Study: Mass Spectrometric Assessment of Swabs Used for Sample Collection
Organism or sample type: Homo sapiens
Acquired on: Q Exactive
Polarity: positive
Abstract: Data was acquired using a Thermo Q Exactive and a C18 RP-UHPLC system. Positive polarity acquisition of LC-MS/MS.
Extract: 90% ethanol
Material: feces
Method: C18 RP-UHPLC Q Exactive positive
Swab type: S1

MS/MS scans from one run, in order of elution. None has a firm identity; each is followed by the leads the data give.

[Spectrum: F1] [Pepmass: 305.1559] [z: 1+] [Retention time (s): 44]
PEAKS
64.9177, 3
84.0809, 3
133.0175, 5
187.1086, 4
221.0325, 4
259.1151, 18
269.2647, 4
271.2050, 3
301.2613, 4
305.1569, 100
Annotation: Mass differences fit C2H6O to 259.1151. Low-mass fragments fit 84.0809 C5H10N+. No formula scored well. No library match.

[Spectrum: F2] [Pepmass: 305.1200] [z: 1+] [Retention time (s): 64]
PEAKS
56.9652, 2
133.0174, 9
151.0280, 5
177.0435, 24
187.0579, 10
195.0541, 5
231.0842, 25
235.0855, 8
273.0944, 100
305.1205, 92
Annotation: Mass differences fit CH4O to 273.0944. Candidate ion formulas, none certain: C17H21O3S+, score 0.41. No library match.

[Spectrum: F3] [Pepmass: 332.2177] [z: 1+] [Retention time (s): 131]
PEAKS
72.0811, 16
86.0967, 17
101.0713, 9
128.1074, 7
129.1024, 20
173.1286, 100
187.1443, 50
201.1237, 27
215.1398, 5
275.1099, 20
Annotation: C15H30N3O5+; most likely C15H29N3O5 as [M+H]+. No structure assigned.
Candidates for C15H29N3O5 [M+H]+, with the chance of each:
- Thr-Val-Leu, CC(C)CC(NC(=O)C(NC(=O)C(N)C(C)O)C(C)C)C(=O)O (20%)
- Thr-Val-Ile, CCC(C)C(NC(=O)C(NC(=O)C(N)C(C)O)C(C)C)C(=O)O (14%)
- other (66%)
Assigned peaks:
- 72.0811 C4H10N+
- 86.0967 C5H12N+
- 101.0713 C4H9N2O+
- 128.1074 C7H14NO+
- 129.1024 C6H13N2O+
- 173.1286 C8H17N2O2+
- 187.1443 C9H19N2O2+
- 201.1237 C9H17N2O3+
- 215.1398 C10H19N2O3+

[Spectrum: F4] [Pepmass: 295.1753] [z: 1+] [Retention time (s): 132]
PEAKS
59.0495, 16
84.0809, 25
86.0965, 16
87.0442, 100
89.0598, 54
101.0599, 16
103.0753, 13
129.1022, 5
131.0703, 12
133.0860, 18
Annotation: Low-mass fragments fit 131.0703 C6H11O3+, 103.0753 C5H11O2+, 101.0599 C5H9O2+, 89.0598 C4H9O2+, 87.0442 C4H7O2+, 86.0965 C5H12N+, 84.0809 C5H10N+, 59.0495 C3H7O+. Candidate ion formulas, none certain: C14H23N4O3+, score 0.13. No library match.

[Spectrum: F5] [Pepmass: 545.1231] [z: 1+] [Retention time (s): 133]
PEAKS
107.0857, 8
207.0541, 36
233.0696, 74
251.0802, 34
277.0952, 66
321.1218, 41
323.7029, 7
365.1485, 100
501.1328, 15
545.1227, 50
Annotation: Low-mass fragments fit 107.0857 C8H11+. No formula scored well. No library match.

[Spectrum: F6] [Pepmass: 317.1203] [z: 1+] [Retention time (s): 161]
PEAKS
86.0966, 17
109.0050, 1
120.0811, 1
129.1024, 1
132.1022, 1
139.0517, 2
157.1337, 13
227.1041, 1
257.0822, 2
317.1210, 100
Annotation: Low-mass fragments fit 132.1022 C6H14NO2+, 129.1024 C6H13N2O+, 120.0811 C8H10N+, 86.0966 C5H12N+. Candidate ion formulas, none certain: C10H17N6O6+, score 0.08. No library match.

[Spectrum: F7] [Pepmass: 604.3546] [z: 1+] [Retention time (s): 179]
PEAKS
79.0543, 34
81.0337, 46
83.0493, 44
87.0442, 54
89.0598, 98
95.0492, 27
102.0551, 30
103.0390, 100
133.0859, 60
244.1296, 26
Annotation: Ion formula probably C26H54NO14+. This scan alone may not settle the call.
Assigned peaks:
- 79.0543 C6H7+
- 81.0337 C5H5O+
- 83.0493 C5H7O+
- 87.0442 C4H7O2+
- 89.0598 C4H9O2+
- 95.0492 C6H7O+
- 103.0390 C4H7O3+

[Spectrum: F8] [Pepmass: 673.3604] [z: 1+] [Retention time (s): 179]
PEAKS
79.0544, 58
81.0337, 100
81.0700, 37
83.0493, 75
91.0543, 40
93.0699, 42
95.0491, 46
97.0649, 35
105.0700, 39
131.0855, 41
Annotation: Candidate ion formulas, none certain: C34H57O11S+, score 0.75. The first would be C34H56O11S as [M+H]+. If C34H57O11S+: main product ions: 131.0855 C10H11+, 105.0700 C8H9+, 97.0649 C6H9O+, 95.0491 C6H7O+, 93.0699 C7H9+, 91.0543 C7H7+, 83.0493 C5H7O+, 81.0700 C6H9+, 81.0337 C5H5O+, 79.0544 C6H7+. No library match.

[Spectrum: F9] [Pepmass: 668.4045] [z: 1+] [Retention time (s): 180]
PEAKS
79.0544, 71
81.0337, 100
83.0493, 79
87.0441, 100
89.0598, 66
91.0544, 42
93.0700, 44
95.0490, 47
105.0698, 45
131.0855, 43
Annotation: Ion formula probably C28H62NO16+. Another ion of the same compound would help confirm this.
Assigned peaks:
- 79.0544 C6H7+
- 81.0337 C5H5O+
- 83.0493 C5H7O+
- 87.0441 C4H7O2+
- 89.0598 C4H9O2+
- 91.0544 C7H7+
- 93.0700 C7H9+
- 95.0490 C6H7O+
- 105.0698 C8H9+
- 131.0855 C10H11+

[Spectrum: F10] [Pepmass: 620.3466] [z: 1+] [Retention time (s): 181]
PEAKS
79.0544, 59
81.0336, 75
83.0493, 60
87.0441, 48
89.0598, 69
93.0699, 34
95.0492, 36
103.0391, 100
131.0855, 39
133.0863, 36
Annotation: Low-mass fragments fit 131.0855 C10H11+, 103.0391 C4H7O3+, 95.0492 C6H7O+, 93.0699 C7H9+, 89.0598 C4H9O2+, 87.0441 C4H7O2+, 83.0493 C5H7O+, 81.0336 C5H5O+, 79.0544 C6H7+. No formula scored well. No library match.

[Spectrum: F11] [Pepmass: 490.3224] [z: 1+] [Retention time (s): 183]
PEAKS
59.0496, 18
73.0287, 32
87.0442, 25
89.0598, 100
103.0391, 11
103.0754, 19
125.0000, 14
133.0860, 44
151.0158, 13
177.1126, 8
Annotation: Low-mass fragments fit 103.0754 C5H11O2+, 103.0391 C4H7O3+, 89.0598 C4H9O2+, 87.0442 C4H7O2+, 73.0287 C3H5O2+, 59.0496 C3H7O+. No formula scored well. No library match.

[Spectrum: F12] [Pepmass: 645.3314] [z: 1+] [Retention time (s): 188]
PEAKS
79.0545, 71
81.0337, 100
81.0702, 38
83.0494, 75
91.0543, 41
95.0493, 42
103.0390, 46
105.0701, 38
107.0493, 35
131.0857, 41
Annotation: Candidate ion formulas, none certain: C28H53O16+, score 0.68; C32H55O9P2+, score 0.22. The first would be C28H52O16 as [M+H]+. If C28H53O16+: peaks explained: 131.0857 C10H11+, 107.0493 C7H7O+, 105.0701 C8H9+, 103.0390 C4H7O3+, 95.0493 C6H7O+, 91.0543 C7H7+, 83.0494 C5H7O+, 81.0702 C6H9+, 81.0337 C5H5O+, 79.0545 C6H7+. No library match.

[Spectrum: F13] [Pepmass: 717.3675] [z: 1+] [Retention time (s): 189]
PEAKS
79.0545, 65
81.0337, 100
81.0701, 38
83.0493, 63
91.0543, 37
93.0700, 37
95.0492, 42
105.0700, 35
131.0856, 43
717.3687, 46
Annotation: [M+K]+ of C30H62O16; best candidate, uncertain: HO-PEG15-OH, OCCOCCOCCOCCOCCOCCOCCOCCOCCOCCOCCOCCOCCOCCOCCO. Another ion of the same compound would help confirm this.
Assigned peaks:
- 79.0545 C6H7+
- 81.0337 C5H5O+
- 81.0701 C6H9+
- 83.0493 C5H7O+
- 91.0543 C7H7+
- 93.0700 C7H9+
- 95.0492 C6H7O+
- 105.0700 C8H9+
- 131.0856 C10H11+
- 717.3687 C30H62KO16+ (precursor)

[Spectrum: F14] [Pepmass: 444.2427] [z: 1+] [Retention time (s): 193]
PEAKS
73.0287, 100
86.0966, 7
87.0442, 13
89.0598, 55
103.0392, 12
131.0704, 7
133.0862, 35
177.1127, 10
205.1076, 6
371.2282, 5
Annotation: Ion formula probably C18H38NO11+.
Assigned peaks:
- 73.0287 C3H5O2+
- 87.0442 C4H7O2+
- 89.0598 C4H9O2+
- 103.0392 C4H7O3+
- 131.0704 C6H11O3+
- 205.1076 C9H17O5+
- 371.2282 C16H35O9+

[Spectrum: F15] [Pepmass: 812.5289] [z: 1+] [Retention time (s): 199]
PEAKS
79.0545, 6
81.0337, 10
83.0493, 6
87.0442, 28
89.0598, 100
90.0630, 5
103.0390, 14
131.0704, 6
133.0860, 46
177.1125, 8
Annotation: Low-mass fragments fit 131.0704 C6H11O3+, 103.0390 C4H7O3+, 89.0598 C4H9O2+, 87.0442 C4H7O2+, 83.0493 C5H7O+, 81.0337 C5H5O+, 79.0545 C6H7+. No formula scored well. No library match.
